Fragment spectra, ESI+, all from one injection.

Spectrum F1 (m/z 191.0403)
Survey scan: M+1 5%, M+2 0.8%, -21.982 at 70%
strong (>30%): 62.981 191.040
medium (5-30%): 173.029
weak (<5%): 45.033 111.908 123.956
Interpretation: Reads as inorganic or metal-containing ion. Confidence 0.65. Retention time: 63 s. Energy setting: 35.

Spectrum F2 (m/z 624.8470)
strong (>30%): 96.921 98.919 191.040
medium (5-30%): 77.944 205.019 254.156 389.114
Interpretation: Reads as inorganic or metal-containing ion. A better scan would help confirm this. Confidence 0.78. Retention time: 63 s. Energy setting: 35.

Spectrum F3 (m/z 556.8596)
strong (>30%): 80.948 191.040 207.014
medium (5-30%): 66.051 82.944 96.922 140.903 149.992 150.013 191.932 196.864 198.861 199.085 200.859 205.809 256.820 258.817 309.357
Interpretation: Reads as inorganic or metal-containing ion. A better scan would help confirm this. Confidence 0.78. Retention time: 63 s. Energy setting: 35.

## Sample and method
Organism: Homo sapiens
MS platform: Thermo Orbitrap Fusion Lumos Tribrid
Method: reversed-phase positive
Material: bone marrow serum
Clinical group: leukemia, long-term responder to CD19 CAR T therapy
Treatment: CD19 CAR T cell therapy
Time: day 28 after CAR T infusion
Run details: sample source: Bone marrow serum
Study: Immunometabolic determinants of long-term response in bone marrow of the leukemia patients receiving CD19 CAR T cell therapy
